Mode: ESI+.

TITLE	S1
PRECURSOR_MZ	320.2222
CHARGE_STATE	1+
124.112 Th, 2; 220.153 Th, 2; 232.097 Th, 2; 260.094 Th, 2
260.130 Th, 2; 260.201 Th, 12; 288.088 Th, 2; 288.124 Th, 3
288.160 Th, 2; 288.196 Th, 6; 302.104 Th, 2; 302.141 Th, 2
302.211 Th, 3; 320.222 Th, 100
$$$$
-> Ion formula probably C19H30NO3+. Observed at 4.7 min.

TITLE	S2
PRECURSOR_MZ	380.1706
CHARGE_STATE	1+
120.081 Th, 5 (C8H10N+); 180.102 Th, 4 (C10H14NO2+); 274.108 Th, 43 (C15H16NO4+); 288.123 Th, 22
302.106 Th, 5; 302.140 Th, 4 (C17H20NO4+ (C2H6O3 lost)); 316.118 Th, 100 (C17H18NO5+ (C2H8O2 lost)); 320.115 Th, 5 (C16H18NO6+ (C3H8O lost))
320.152 Th, 5; 348.108 Th, 8; 348.145 Th, 25 (C18H22NO6+ (CH4O lost)); 362.120 Th, 6
362.165 Th, 7; 380.171 Th, 81 (C19H26NO7+ precursor)
$$$$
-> C19H26NO7+; most likely C19H25NO7 as [M+H]+. No structure assigned. Observed at 4.7 min.

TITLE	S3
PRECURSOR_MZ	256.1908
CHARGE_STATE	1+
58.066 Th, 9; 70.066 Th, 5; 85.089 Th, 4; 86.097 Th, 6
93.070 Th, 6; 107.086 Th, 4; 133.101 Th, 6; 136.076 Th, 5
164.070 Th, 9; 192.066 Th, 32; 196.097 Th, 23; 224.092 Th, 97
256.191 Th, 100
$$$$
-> Fragments with one fitting formula: 93.070 C7H9+, 86.097 C5H12N+. Observed at 4.7 min.

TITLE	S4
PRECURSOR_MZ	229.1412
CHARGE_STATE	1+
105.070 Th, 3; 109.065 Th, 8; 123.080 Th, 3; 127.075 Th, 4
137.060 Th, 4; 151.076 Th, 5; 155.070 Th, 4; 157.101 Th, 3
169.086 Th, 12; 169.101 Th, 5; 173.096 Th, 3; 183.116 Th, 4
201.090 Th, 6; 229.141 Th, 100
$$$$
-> Ion formula probably C10H22NaO4+. Another ion of the same compound would help confirm this. Observed at 4.8 min.

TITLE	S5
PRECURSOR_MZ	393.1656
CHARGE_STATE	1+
201.091 Th, 7 (C13H13O2+); 241.123 Th, 6 (C16H17O2+); 259.098 Th, 7 (C15H15O4+); 285.123 Th, 12 (C16H17N2O3+)
297.112 Th, 6 (C18H17O4+ (CH8N2O3 lost)); 315.088 Th, 6 (C17H15O6+ (C2H10N2O lost)); 315.126 Th, 8; 317.150 Th, 100 (C17H21N2O4+ (C2H4O3 lost))
333.138 Th, 9; 343.121 Th, 8; 349.176 Th, 58 (C18H25N2O5+ (CO2 lost)); 361.136 Th, 12
375.153 Th, 10; 393.160 Th, 42
$$$$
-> C19H25N2O7+; most likely C19H24N2O7 as [M+H]+. No structure assigned. Observed at 4.8 min.

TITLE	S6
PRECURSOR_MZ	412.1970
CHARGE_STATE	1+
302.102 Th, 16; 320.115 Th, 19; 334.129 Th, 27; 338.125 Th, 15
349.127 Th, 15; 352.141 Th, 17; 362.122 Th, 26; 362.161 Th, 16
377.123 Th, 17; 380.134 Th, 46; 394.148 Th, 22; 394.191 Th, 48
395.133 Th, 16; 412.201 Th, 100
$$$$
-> Unassigned. Observed at 4.8 min.

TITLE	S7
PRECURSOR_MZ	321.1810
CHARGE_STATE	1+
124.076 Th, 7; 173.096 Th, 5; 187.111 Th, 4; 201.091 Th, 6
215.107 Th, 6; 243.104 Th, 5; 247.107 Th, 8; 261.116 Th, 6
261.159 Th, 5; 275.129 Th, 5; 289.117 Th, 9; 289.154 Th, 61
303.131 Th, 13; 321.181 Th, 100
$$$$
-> Fragments with one fitting formula: 124.076 C7H10NO+. Observed at 4.8 min.

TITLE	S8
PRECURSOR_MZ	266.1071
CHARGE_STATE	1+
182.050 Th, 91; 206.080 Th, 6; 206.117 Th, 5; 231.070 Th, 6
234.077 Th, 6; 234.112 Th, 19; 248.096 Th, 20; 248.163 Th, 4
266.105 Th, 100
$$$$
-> Neutral losses: H2O to 248.096. Observed at 4.8 min.

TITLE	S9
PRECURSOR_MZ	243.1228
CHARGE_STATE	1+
79.055 Th, 18 (C6H7+); 105.070 Th, 32 (C8H9+); 107.049 Th, 18 (C7H7O+); 114.092 Th, 54
115.039 Th, 29 (C5H7O3+); 123.081 Th, 41 (C8H11O+); 133.065 Th, 23 (C9H9O+); 137.060 Th, 57 (C8H9O2+)
151.075 Th, 100 (C9H11O2+ (C3H8O3 lost)); 169.086 Th, 19 (C9H13O3+ (C3H6O2 lost)); 179.070 Th, 67 (C10H11O3+ (C2H8O2 lost)); 183.102 Th, 49 (C10H15O3+ (C2H4O2 lost))
197.081 Th, 16 (C10H13O4+ (C2H6O lost)); 211.096 Th, 42 (C11H15O4+ (CH4O lost))
$$$$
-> C12H19O5+; most likely C12H18O5 as [M+H]+. No structure assigned. Observed at 4.8 min.

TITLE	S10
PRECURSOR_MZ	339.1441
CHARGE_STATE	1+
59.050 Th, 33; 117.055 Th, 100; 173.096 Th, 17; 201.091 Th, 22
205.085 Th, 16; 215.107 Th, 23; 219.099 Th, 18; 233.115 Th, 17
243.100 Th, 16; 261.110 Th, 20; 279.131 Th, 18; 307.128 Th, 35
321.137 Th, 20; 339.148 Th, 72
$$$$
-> Fragments with one fitting formula: 117.055 C5H9O3+. Observed at 4.8 min.

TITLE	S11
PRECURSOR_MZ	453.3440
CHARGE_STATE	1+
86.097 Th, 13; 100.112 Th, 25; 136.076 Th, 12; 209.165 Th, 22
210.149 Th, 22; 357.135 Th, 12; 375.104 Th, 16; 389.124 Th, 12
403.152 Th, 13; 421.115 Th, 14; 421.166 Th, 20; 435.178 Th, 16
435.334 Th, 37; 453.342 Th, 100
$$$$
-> Neutral losses: H2O to 435.334. Candidate ion formulas, none certain: C24H45N4O4+ (score 0.66, explains 44%). If right, neutral C24H44N4O4, [M+H]+. Under C24H45N4O4+: fragment formulas: 435.334 C24H43N4O3+, 210.149 C12H20NO2+, 209.165 C12H21N2O+, 136.076 C8H10NO+, 100.112 C6H14N+, 86.097 C5H12N+. Observed at 4.8 min.

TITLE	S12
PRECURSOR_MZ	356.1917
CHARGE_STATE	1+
59.050 Th, 17 (C3H7O+); 86.097 Th, 5; 117.055 Th, 100 (C5H9O3+); 161.081 Th, 6 (C7H13O4+)
278.103 Th, 6; 296.113 Th, 4; 306.098 Th, 4; 306.134 Th, 5
321.133 Th, 6; 324.108 Th, 8; 338.123 Th, 5; 339.141 Th, 4
$$$$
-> [M+NH4]+ of C14H26O9; a weak lead is COC(=O)COCCOCCOCCOCCOCC(=O)OC or something close to it. Observed at 4.8 min.
Candidates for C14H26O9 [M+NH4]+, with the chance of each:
COC(=O)COCCOCCOCCOCCOCC(=O)OC, p=0.22
O=C(O)CCOCCOCCOCCOCCOCCC(=O)O, p=0.09
none of these, p=0.69

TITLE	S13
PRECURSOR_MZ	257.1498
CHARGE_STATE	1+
84.045 Th, 55 (C4H6NO+); 86.097 Th, 100 (C5H12N+); 137.060 Th, 12 (C8H9O2+); 146.118 Th, 61 (C7H16NO2+)
151.076 Th, 8 (C9H11O2+); 165.055 Th, 8 (C9H9O3+ (C3H12N2O lost)); 169.102 Th, 8; 179.071 Th, 11 (C10H11O3+ (C2H10N2O lost))
183.117 Th, 8; 197.081 Th, 8 (C10H13O4+ (C2H8N2 lost)); 197.098 Th, 16; 197.129 Th, 72 (C10H17N2O2+ (C2H4O2 lost))
211.114 Th, 8; 257.153 Th, 12 (C12H21N2O4+ precursor)
$$$$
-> C12H21N2O4+; most likely C12H20N2O4 as [M+H]+. No structure assigned. Observed at 4.9 min.

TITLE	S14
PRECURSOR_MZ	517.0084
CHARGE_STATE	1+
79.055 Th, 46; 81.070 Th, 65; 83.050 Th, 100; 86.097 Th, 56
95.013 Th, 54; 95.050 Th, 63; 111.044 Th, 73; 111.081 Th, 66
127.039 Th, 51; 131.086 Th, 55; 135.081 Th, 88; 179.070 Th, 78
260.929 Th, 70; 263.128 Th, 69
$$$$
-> Fragments with one fitting formula: 135.081 C9H11O+, 131.086 C10H11+, 127.039 C6H7O3+, 111.081 C7H11O+, 111.044 C6H7O2+, 95.050 C6H7O+, 95.013 C5H3O2+, 86.097 C5H12N+, 83.050 C5H7O+, 81.070 C6H9+, 79.055 C6H7+. Often a marker: 86.097 (leucine or isoleucine immonium); isomers are possible. Observed at 4.9 min.

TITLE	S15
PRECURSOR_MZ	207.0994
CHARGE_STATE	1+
105.070 Th, 6 (C8H9+); 119.086 Th, 10 (C9H11+ (CH5NaO3 lost)); 133.065 Th, 4 (C9H9O+ (CH7NaO2 lost)); 133.101 Th, 5 (C10H13+ (H3NaO3 lost))
147.044 Th, 4; 147.081 Th, 14 (C10H11O+ (H5NaO2 lost)); 147.117 Th, 5; 151.076 Th, 5 (C9H11O2+ (CH5NaO lost))
161.096 Th, 7; 175.074 Th, 4 (C9H12NaO2+ (CH4O lost)); 179.070 Th, 5; 189.091 Th, 4
189.127 Th, 4; 207.099 Th, 100 (C10H16NaO3+ precursor)
$$$$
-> C10H16NaO3+; most likely C10H16O3 as [M+Na]+. No structure assigned. Observed at 4.9 min.

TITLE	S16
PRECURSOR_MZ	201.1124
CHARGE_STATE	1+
81.070 Th, 13 (C6H9+); 109.065 Th, 38 (C7H9O+ (C3H8O3 lost)); 137.060 Th, 100 (C8H9O2+ (C2H8O2 lost))
$$$$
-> C10H17O4+; most likely C10H16O4 as [M+H]+. No structure assigned. Observed at 4.9 min.

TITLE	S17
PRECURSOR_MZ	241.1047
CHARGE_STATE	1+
99.045 Th, 11 (C5H7O2+); 121.065 Th, 11 (C8H9O+); 135.080 Th, 8 (C9H11O+); 149.060 Th, 9 (C9H9O2+ (CH9NaO3 lost))
163.075 Th, 12 (C10H11O2+ (H7NaO3 lost)); 167.070 Th, 11 (C9H11O3+ (CH7NaO2 lost)); 181.086 Th, 22 (C10H13O3+ (H5NaO2 lost)); 181.103 Th, 7
191.106 Th, 7; 195.102 Th, 8; 209.079 Th, 8 (C9H14NaO4+ (CH4O lost)); 213.091 Th, 8
227.081 Th, 11; 241.105 Th, 100 (C10H18NaO5+ precursor)
$$$$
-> Ion formula probably C10H18NaO5+. Another ion of the same compound would help confirm this. Observed at 4.9 min.

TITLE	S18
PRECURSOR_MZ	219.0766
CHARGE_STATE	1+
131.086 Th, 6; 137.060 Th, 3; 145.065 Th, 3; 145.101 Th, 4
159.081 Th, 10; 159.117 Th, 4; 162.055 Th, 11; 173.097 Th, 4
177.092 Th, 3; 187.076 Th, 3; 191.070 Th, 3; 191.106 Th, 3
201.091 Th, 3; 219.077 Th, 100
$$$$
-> Ion formula probably C11H11N2O3+. Observed at 5.0 min.

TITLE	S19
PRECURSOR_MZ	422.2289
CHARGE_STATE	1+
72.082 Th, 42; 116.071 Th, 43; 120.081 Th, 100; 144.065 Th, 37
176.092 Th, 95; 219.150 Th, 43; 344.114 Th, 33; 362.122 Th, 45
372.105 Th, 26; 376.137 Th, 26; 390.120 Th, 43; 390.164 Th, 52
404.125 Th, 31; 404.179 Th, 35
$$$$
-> Neutral losses: C8H13NO5 to 219.150. Fragments with one fitting formula: 144.065 C6H10NO3+, 120.081 C8H10N+, 116.071 C5H10NO2+. Often a marker: 120.081 (phenylalanine immonium); isomers are possible. Observed at 5.0 min.

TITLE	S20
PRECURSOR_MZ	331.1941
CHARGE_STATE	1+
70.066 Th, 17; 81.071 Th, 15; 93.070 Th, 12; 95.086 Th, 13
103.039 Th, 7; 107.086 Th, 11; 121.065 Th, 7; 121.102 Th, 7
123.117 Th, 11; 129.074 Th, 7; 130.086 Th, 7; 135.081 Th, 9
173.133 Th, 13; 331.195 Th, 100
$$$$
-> Fragments with one fitting formula: 173.133 C13H17+, 130.086 C6H12NO2+, 123.117 C9H15+, 121.102 C9H13+, 121.065 C8H9O+, 107.086 C8H11+, 103.039 C4H7O3+, 95.086 C7H11+, 93.070 C7H9+, 81.071 C6H9+, 70.066 C4H8N+. Often a marker: 70.066 (proline immonium); isomers are possible. Observed at 5.0 min.

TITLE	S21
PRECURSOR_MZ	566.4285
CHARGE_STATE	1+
62.937 Th, 6; 96.081 Th, 8 (C6H10N+); 114.092 Th, 30 (C6H12NO+); 209.165 Th, 28 (C12H21N2O+)
226.192 Th, 9 (C12H24N3O+); 227.175 Th, 4 (C12H23N2O2+); 228.160 Th, 12 (C12H22NO3+); 322.249 Th, 22 (C18H32N3O2+)
339.275 Th, 6 (C18H35N4O2+); 341.244 Th, 5 (C18H33N2O4+); 435.333 Th, 18 (C24H43N4O3+); 453.344 Th, 5 (C24H45N4O4+)
548.417 Th, 42 (C30H54N5O4+ (H2O lost)); 566.428 Th, 100 (C30H56N5O5+ precursor)
$$$$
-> Tentatively O=C1CCCCCNC(=O)CCCCCNC(=O)CCCCCNC(=O)CCCCCNC(=O)CCCCCN1 (C30H55N5O5, [M+H]+). Observed at 5.0 min.
Candidates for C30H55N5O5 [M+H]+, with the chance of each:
O=C1CCCCCNC(=O)CCCCCNC(=O)CCCCCNC(=O)CCCCCNC(=O)CCCCCN1, p=0.58
none of these, p=0.42

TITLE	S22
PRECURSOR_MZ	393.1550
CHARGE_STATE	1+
201.091 Th, 67 (C13H13O2+); 229.087 Th, 67 (C14H13O3+); 243.101 Th, 61; 257.081 Th, 75 (C15H13O4+)
271.097 Th, 70 (C16H15O4+); 289.109 Th, 64; 317.104 Th, 87 (C17H17O6+ (C3H8O2 lost)); 331.120 Th, 67
335.115 Th, 83; 349.130 Th, 64 (C18H21O7+ (C2H4O lost)); 363.109 Th, 95 (C18H19O8+ (C2H6 lost)); 363.157 Th, 100
377.122 Th, 80; 377.168 Th, 65
$$$$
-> Ion formula probably C20H25O8+. Observed at 5.0 min.
Candidates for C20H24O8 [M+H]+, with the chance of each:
C=C(C)C(=O)OC1CC2(C)OC(=CC2=O)C(CO)=CC2OC(=O)C(COC)C21, p=0.15
C=C(C)C(=O)OC1CC23COC(CC(C)(C=C4OC(=O)C(COC)=C41)O2)C3O, p=0.04
none of these, p=0.81

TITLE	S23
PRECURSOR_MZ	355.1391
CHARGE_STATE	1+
175.075 Th, 30 (C11H11O2+); 189.091 Th, 37 (C12H13O2+); 203.107 Th, 31 (C13H15O2+); 217.085 Th, 35
231.101 Th, 39 (C14H15O3+); 245.080 Th, 25; 259.097 Th, 29 (C15H15O4+ (C2H8O4 lost)); 263.094 Th, 26
277.108 Th, 46 (C15H17O5+ (C2H6O3 lost)); 307.238 Th, 32; 319.238 Th, 84; 323.126 Th, 31
337.249 Th, 90; 355.135 Th, 100
$$$$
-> The ion is C17H23O8+. Another ion of the same compound would help confirm this. Observed at 5.0 min.

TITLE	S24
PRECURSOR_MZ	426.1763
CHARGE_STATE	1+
69.034 Th, 29 (C4H5O+); 83.050 Th, 32 (C5H7O+); 95.086 Th, 48 (C7H11+); 111.045 Th, 26 (C6H7O2+)
127.039 Th, 29 (C6H7O3+); 129.055 Th, 41 (C6H9O3+); 141.091 Th, 54 (C8H13O2+); 159.102 Th, 75 (C8H15O3+)
173.117 Th, 100 (C9H17O3+); 285.133 Th, 61; 317.162 Th, 38; 348.149 Th, 26
391.136 Th, 29; 394.153 Th, 36
$$$$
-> Ion formula probably C20H28NO9+. Observed at 5.0 min.

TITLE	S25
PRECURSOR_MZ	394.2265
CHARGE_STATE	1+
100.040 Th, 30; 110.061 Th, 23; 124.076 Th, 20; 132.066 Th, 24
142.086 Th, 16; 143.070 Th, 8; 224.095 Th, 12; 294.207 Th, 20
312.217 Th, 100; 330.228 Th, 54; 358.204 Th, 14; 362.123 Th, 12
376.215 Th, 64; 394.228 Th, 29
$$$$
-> Fragments with one fitting formula: 143.070 C7H11O3+, 142.086 C7H12NO2+, 132.066 C5H10NO3+, 124.076 C7H10NO+, 110.061 C6H8NO+, 100.040 C4H6NO2+. Candidate ion formulas, none certain: C18H36NO6S+ (score 0.22, explains 66%). Observed at 5.1 min.

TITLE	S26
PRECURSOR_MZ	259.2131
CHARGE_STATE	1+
60.056 Th, 54; 84.045 Th, 13 (C4H6NO+); 86.097 Th, 19 (C5H12N+); 107.050 Th, 19 (C7H7O+)
114.067 Th, 62 (C4H8N3O+); 114.128 Th, 13 (C7H16N+); 167.071 Th, 100; 168.139 Th, 61 (C10H18NO+ (C2H9N3O lost))
171.080 Th, 12; 199.075 Th, 18; 199.112 Th, 18; 200.165 Th, 25 (C11H22NO2+ (CH5N3 lost))
210.160 Th, 27 (C11H20N3O+ (CH7NO lost)); 259.212 Th, 65 (C12H27N4O2+ precursor)
$$$$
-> C12H27N4O2+; most likely C12H26N4O2 as [M+H]+. No structure assigned. A better scan would help confirm this. Observed at 5.2 min.

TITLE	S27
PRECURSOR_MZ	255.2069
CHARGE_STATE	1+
95.086 Th, 10 (C7H11+); 107.086 Th, 7 (C8H11+); 115.123 Th, 100 (C6H15N2+); 123.081 Th, 19 (C8H11O+)
135.081 Th, 11 (C9H11O+); 141.091 Th, 14 (C8H13O2+); 149.096 Th, 8; 163.075 Th, 9
177.091 Th, 16; 181.086 Th, 10; 195.065 Th, 9; 195.102 Th, 20
223.094 Th, 10; 255.207 Th, 48 (C14H27N2O2+ precursor)
$$$$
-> Ion formula probably C14H27N2O2+. Observed at 5.2 min.

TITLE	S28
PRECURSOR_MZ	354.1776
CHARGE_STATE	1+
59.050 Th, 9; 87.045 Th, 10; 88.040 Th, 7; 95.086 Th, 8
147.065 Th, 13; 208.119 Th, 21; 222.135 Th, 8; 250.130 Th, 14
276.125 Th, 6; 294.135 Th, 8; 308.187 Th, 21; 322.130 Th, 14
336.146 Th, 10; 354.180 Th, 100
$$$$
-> Neutral losses: C6H10O4 to 208.119. Fragments with one fitting formula: 95.086 C7H11+, 88.040 C3H6NO2+, 87.045 C4H7O2+. Observed at 5.2 min.

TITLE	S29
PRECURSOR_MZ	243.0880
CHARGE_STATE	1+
123.081 Th, 1; 151.076 Th, 1; 165.091 Th, 1; 172.087 Th, 14 (C10H10N3+ (C2HNO2 lost))
183.081 Th, 1; 183.102 Th, 2; 183.117 Th, 1; 190.098 Th, 1
198.067 Th, 1 (C11H8N3O+ (CH3NO lost)); 200.082 Th, 4 (C11H10N3O+ (HNCO lost)); 215.107 Th, 1; 216.077 Th, 14 (C11H10N3O2+ (HCN lost))
218.093 Th, 1; 243.088 Th, 100 (C12H11N4O2+ precursor)
$$$$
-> Tentatively lumichrome, Cc1cc2nc3[nH]c(=O)[nH]c(=O)c3nc2cc1C (C12H10N4O2, [M+H]+). Observed at 5.3 min.
Candidates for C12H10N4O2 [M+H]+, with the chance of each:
lumichrome, Cc1cc2nc3[nH]c(=O)[nH]c(=O)c3nc2cc1C, p=0.64
8,9-dimethyl-1H-pyrimido[5,4-c]cinnoline-2,4-dione, Cc1cc2nnc3c(=O)[nH]c(=O)[nH]c3c2cc1C, p=0.07
none of these, p=0.29

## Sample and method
Source given for the study: dissolved organic matter
Instrument: Q Exactive Plus
Preparation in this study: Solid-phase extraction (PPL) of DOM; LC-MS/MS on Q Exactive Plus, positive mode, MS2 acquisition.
Material: dissolved organic matter, PPL extract
Data set: NIOZ data for DOM interlaboratory study
